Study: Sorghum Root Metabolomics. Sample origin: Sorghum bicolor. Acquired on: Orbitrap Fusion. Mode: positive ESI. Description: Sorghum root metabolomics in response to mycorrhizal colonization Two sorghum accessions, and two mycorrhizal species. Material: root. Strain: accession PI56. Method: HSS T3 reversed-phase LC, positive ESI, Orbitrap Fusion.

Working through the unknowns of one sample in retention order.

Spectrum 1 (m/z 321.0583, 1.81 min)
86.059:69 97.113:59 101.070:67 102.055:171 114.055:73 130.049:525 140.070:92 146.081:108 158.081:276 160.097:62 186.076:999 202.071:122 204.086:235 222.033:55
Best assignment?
Small ions: 160.097 C7H14NO3+, 158.081 C7H12NO3+, 146.081 C6H12NO3+, 140.070 C7H10NO2+, 130.049 C5H8NO3+, 114.055 C5H8NO2+, 102.055 C4H8NO2+. Ranked ion formulas (unconfirmed): C11H17N2O5S2+ (82% of fragment height).

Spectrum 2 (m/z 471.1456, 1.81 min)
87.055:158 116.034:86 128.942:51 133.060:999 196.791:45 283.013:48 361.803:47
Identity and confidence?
Ranked ion formulas (unconfirmed): C16H27N2O14+ (74% of fragment height). The first would be C16H26N2O14 as [M+H]+. If C16H27N2O14+: peaks explained: 283.013 C4H11O14+, 133.060 C4H9N2O3+, 116.034 C4H6NO3+, 87.055 C3H7N2O+.

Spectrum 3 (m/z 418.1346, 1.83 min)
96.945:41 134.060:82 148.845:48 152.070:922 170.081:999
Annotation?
Ion C17H24NO11+, likely [M+H]+ of C17H23NO11; structure open.
Candidates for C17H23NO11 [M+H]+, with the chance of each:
- Cc1ncc(COC2OC(COC(=O)CC(=O)O)C(O)C(O)C2O)c(CO)c1O 0.48
- other 0.52
Peaks:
- m/z 134.060 C8H8NO+
- m/z 152.070 C8H10NO2+
- m/z 170.081 C8H12NO3+

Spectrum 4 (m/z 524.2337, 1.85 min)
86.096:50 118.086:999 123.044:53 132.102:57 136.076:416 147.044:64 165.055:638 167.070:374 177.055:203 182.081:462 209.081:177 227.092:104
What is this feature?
Small ions: 136.076 C8H10NO+, 132.102 C6H14NO2+, 123.044 C7H7O2+, 118.086 C5H12NO2+, 86.096 C5H12N+.

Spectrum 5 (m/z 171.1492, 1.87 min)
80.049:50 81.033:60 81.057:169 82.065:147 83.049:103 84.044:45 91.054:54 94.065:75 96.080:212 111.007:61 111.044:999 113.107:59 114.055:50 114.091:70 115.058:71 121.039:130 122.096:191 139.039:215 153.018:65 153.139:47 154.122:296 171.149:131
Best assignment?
Ion formula probably C9H19N2O+. Another ion of the same compound would help confirm this. Much of the strong signal is not assigned to this ion.

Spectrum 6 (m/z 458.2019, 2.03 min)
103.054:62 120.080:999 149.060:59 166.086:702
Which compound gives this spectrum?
Ion formula probably C21H32NO10+. Likely class: Carboxylic acids and derivatives.
Peaks:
- m/z 103.054 C8H7+
- m/z 120.080 C8H10N+
- m/z 149.060 C9H9O2+
- m/z 166.086 C9H12NO2+

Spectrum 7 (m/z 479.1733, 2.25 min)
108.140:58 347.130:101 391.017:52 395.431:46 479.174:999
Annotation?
Composition C18H32NaO13+; not identified further. This scan alone may not settle the call.

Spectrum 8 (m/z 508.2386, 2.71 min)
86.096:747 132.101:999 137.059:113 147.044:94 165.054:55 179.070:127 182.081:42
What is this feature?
Small ions: 137.059 C8H9O2+, 132.101 C6H14NO2+, 86.096 C5H12N+.

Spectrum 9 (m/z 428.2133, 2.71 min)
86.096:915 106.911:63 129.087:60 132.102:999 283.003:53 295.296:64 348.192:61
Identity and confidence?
Small ions: 132.102 C6H14NO2+, 86.096 C5H12N+. Ranked ion formulas (unconfirmed): C17H34NO11+ (61% of fragment height).

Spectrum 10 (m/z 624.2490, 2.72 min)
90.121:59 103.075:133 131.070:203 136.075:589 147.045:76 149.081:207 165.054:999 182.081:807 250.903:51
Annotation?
Ranked ion formulas (unconfirmed): C26H42NO16+ (84% of fragment height). The first would be C26H38O16 as [M+NH4]+. If C26H42NO16+: main product ions: 182.081 C9H12NO3+, 165.054 C9H9O3+, 149.081 C6H13O4+, 131.070 C6H11O3+, 103.075 C5H11O2+.

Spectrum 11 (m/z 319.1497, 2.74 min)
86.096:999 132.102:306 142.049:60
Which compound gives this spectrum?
Ranked ion formulas (unconfirmed): C13H23N2O7+ (82% of fragment height). The first would be C13H22N2O7 as [M+H]+. If C13H23N2O7+: main product ions: 142.049 C6H8NO3+, 132.102 C6H14NO2+, 86.096 C5H12N+.

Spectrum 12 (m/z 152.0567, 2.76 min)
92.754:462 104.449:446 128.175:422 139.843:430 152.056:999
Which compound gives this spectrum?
Composition C5H6N5O+; not identified further. This scan alone may not settle the call.

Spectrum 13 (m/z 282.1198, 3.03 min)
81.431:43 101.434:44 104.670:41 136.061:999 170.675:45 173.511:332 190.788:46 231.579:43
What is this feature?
Ion C11H16N5O4+, likely [M+H]+ of C11H15N5O4; structure open. This scan alone may not settle the call.
Candidates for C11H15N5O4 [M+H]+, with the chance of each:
- 1-Methyladenosine, Cn1cnc2c(ncn2C2OC(CO)C(O)C2O)c1=N 0.32
- N6-Methyladenosine, CNc1ncnc2c1ncn2C1OC(CO)C(O)C1O 0.05
- other 0.63
Peaks:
- m/z 136.061 C5H6N5+

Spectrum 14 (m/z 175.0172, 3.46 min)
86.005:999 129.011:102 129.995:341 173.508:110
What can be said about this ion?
Ion C5H7N2O3S+, likely [M+H]+ of C5H6N2O3S; structure open.
Peaks:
- m/z 86.005 C3H4NS+
- m/z 129.011 C4H5N2OS+
- m/z 129.995 C4H4NO2S+

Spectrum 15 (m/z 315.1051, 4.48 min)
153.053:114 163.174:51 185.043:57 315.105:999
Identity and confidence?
Ion formula probably C12H20NaO8+.

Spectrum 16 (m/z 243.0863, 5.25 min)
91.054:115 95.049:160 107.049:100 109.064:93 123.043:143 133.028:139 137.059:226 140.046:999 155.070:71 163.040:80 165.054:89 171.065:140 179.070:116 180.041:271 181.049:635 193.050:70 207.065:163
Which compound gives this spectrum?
Tentatively 2,3-dihydroxy-1-(4-hydroxy-3,5-dimethoxyphenyl)propan-1-one, COc1cc(C(=O)C(O)CO)cc(OC)c1O (C11H14O6, [M+H]+).
Candidates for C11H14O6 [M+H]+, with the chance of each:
- 2,3-dihydroxy-1-(4-hydroxy-3,5-dimethoxyphenyl)propan-1-one, COc1cc(C(=O)C(O)CO)cc(OC)c1O 0.51
- 3,3-dihydroxy-1-(4-hydroxy-3,5-dimethoxyphenyl)propan-1-one, COc1cc(C(=O)CC(O)O)cc(OC)c1O 0.06
- syringylglycerol, COc1cc(C(=O)OCCO)cc(OC)c1O 0.03
- other 0.40
Peaks:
- m/z 91.054 C7H7+
- m/z 95.049 C6H7O+
- m/z 107.049 C7H7O+
- m/z 109.064 C7H9O+
- m/z 123.043 C7H7O2+
- m/z 133.028 C8H5O2+
- m/z 137.059 C8H9O2+
- m/z 140.046 C7H8O3+•
- m/z 155.070 C8H11O3+
- m/z 165.054 C9H9O3+
- m/z 171.065 C8H11O4+
- m/z 179.070 C10H11O3+
- m/z 180.041 C9H8O4+•
- m/z 181.049 C9H9O4+
- m/z 193.050 C10H9O4+
- m/z 207.065 C11H11O4+

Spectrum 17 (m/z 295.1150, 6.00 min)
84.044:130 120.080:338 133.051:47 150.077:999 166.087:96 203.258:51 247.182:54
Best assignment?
Ion formula probably C11H15N6O4+.
Candidates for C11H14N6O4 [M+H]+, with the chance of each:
- CNc1ncnc2c1ncn2C1OC(C(=O)O)C(N)C1O 0.16
- CC(O)C(NC(=O)N(C)c1ncnc2nc[nH]c12)C(=O)O 0.04
- other 0.80
Peaks:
- m/z 84.044 C4H6NO+
- m/z 120.080 C8H10N+
- m/z 133.051 C6H5N4+
- m/z 150.077 C6H8N5+

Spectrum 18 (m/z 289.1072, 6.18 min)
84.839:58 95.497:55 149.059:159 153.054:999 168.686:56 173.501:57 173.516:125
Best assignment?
Ion C16H17O5+, likely [M+H]+ of C16H16O5; structure open.
Peaks:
- m/z 149.059 C9H9O2+
- m/z 153.054 C8H9O3+

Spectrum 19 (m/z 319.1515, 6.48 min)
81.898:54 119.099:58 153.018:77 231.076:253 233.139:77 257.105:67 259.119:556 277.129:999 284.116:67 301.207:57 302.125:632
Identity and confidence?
Ion formula probably C14H19N6O3+.
Peaks:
- m/z 231.076 C12H11N2O3+
- m/z 233.139 C12H17N4O+
- m/z 259.119 C13H15N4O2+
- m/z 277.129 C13H17N4O3+
- m/z 302.125 C14H16N5O3+

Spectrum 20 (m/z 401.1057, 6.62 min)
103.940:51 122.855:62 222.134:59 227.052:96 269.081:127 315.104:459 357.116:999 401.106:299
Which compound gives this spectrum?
Ion formula probably C15H22NaO11+.

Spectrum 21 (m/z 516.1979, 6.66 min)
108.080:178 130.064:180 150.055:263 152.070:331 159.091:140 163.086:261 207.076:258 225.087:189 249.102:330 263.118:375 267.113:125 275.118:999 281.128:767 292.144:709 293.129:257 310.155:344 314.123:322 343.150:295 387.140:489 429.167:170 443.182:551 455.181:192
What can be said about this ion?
Ion C25H30N3O9+, likely [M+H]+ of C25H29N3O9; structure open.
Candidates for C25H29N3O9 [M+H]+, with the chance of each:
- Cc1ncc(COC2OC(CO)C(O)C(O)C2O)c(C2NC(C(=O)O)Cc3c2[nH]c2ccccc32)c1O (in silico) 0.21
- other 0.79
Peaks:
- m/z 108.080 C7H10N+
- m/z 130.064 C9H8N+
- m/z 150.055 C8H8NO2+
- m/z 152.070 C8H10NO2+
- m/z 159.091 C10H11N2+
- m/z 163.086 C9H11N2O+
- m/z 207.076 C10H11N2O3+
- m/z 225.087 C10H13N2O4+
- m/z 249.102 C16H13N2O+
- m/z 263.118 C17H15N2O+
- m/z 267.113 C16H15N2O2+
- m/z 275.118 C18H15N2O+
- m/z 281.128 C17H17N2O2+
- m/z 292.144 C18H18N3O+
- m/z 310.155 C18H20N3O2+
- m/z 314.123 C14H20NO7+

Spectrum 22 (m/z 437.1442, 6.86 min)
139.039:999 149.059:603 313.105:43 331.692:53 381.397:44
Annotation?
Ion C21H25O10+, likely [M+H]+ of C21H24O10; structure open. Likely class: Flavonoids.
Candidates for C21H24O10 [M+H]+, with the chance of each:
- OCC1OC(Oc2cc(O)c3c(c2)OC(c2ccc(O)cc2)C(O)C3)C(O)C(O)C1O 0.30
- epiafzelechin 3-o-beta-d-allopyranoside, OCC1OC(OC2Cc3c(O)cc(O)cc3OC2c2ccc(O)cc2)C(O)C(O)C1O 0.22
- OCC1OC(Oc2ccc(C3Oc4cc(O)cc(O)c4CC3O)cc2)C(O)C(O)C1O 0.03
- OCC1OC(Oc2cc(O)cc3c2CC(O)C(c2ccc(O)cc2)O3)C(O)C(O)C1O 0.03
- other 0.42
Peaks:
- m/z 139.039 C7H7O3+
- m/z 149.059 C9H9O2+
